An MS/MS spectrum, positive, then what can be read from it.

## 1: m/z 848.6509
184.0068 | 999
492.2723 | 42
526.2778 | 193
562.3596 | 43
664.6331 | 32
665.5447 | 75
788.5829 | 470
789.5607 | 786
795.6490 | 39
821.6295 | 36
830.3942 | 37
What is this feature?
Ion formula C50H91NO7P+; adduct and structure open. This scan alone may not settle the call. tR 22.8 min.

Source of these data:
Organism: Homo sapiens
MS platform: LTQ Velos ETD
Method: LC-MS/MS lipidomics positive mode
Material: blood plasma
Clinical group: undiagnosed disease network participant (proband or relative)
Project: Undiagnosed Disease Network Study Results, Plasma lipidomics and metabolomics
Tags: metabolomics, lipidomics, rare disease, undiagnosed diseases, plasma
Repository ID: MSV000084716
